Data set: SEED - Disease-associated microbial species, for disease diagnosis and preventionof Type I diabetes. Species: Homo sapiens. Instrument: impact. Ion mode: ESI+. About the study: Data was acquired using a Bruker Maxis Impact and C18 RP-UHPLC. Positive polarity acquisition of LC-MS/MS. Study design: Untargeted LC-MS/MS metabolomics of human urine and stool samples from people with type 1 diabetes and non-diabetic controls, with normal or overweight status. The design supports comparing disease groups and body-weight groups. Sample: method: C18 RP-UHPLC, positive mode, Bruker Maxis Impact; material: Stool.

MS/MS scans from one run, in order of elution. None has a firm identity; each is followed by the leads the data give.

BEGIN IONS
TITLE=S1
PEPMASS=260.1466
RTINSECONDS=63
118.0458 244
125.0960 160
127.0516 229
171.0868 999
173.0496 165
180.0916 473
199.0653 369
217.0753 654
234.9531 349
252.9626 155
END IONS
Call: Not annotated.

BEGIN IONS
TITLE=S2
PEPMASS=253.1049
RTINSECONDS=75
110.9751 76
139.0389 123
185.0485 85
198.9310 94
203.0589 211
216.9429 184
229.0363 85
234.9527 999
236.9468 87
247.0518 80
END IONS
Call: Ion formula probably C11H18NaO5+. This spectrum alone may not be enough to confirm it. Some main peaks are unassigned, so the spectrum may be mixed.

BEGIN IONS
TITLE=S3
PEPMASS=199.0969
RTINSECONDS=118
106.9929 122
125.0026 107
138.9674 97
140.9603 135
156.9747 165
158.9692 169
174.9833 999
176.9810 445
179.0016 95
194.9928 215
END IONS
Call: Ion formula probably C10H15O4+. This spectrum alone may not be enough to confirm it. Some main peaks are unassigned, so the spectrum may be mixed.

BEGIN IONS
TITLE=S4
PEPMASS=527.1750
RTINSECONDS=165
220.0719 82
221.0782 80 C10H14NaO4+
269.1366 67
281.1360 65
283.1161 75
283.1533 218
329.0848 155
465.1750 142 C21H30NaO10+ (loss of CH2O3)
467.1532 85 C20H28NaO11+ (loss of C2H4O2)
527.1753 999 precursor
END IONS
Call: Ion C22H32NaO13+, likely [M+Na]+ of C22H32O13; structure open. Estimated probability 0.74.
Structure candidates for C22H32O13 [M+Na]+, most likely first: COc1cc(CC(O)CO)ccc1OC1OC(COC(=O)CC(C)(O)CC(=O)O)C(O)C(O)C1O (in silico): 0.10; something else: 0.90

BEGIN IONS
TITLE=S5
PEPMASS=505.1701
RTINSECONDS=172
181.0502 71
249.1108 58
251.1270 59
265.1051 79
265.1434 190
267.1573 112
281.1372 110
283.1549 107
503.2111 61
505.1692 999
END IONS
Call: Formula candidates: C18H34O14P+ (score 0.08, explains 95%).

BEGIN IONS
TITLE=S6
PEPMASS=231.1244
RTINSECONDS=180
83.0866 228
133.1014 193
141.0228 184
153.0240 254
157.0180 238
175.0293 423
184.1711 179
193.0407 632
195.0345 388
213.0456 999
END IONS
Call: Ion formula probably C11H19O5+. A better scan would help confirm this. Some main peaks are unassigned, so the spectrum may be mixed.

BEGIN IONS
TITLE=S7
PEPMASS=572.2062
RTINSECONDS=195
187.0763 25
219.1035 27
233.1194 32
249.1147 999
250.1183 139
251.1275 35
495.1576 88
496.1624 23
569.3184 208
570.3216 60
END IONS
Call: Formula candidates: C36H30NO6+ (score 0.11, explains 80%).

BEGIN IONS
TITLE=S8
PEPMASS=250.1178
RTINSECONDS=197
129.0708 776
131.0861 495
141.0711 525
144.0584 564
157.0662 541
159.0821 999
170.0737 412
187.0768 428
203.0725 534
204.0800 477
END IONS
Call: Formula candidates: C12H16N3O3+ (score 0.47, explains 100%).

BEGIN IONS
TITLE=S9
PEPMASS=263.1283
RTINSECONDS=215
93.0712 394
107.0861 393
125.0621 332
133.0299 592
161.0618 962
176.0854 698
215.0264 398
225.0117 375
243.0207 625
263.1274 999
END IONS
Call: Ion formula probably C15H19O4+. Some main peaks are unassigned, so the spectrum may be mixed.

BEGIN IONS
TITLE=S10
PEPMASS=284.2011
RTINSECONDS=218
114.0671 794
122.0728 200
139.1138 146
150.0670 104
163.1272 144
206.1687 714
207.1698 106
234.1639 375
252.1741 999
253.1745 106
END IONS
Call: Precursor loses CH4O to 252.1741.

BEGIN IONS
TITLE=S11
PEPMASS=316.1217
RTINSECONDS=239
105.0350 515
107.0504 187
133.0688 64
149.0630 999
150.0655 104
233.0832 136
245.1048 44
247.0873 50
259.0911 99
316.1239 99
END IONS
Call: Ion formula probably C17H18NO5+. A better scan would help confirm this. Some main peaks are unassigned, so the spectrum may be mixed.

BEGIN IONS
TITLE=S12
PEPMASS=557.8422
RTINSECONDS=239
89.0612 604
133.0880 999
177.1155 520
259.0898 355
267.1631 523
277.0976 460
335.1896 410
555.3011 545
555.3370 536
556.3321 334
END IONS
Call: By mass alone: 89.0612 C4H9O2+.

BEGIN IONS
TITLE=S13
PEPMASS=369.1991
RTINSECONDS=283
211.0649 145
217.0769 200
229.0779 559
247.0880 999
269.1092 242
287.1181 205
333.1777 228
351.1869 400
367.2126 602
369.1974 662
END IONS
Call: Precursor loses H2O to 351.1869, 2 H2O to 333.1777.

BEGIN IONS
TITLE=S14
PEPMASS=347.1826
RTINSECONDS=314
97.1024 97 C7H13+
105.0337 343 C7H5O+
121.0275 419 C7H5O2+
149.0601 999 C9H9O2+
165.0551 957 C9H9O3+
166.0568 160
245.0700 101
345.1295 200
345.2071 156
347.1837 481 precursor
END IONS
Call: Ion formula probably C20H27O5+. A better scan would help confirm this. Estimated probability 0.87.

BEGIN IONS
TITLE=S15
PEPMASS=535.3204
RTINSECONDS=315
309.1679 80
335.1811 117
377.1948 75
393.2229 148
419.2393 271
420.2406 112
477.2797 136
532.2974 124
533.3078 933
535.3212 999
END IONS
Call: Formula candidates: C30H48O6P+ (score 0.59, explains 96%); C25H47N2O10+ (score 0.14, explains 100%). If right, neutral C30H47O6P, [M+H]+. Assuming C30H48O6P+: fragment formulas: 477.2797 C27H42O5P+, 335.1811 C19H28O3P+.
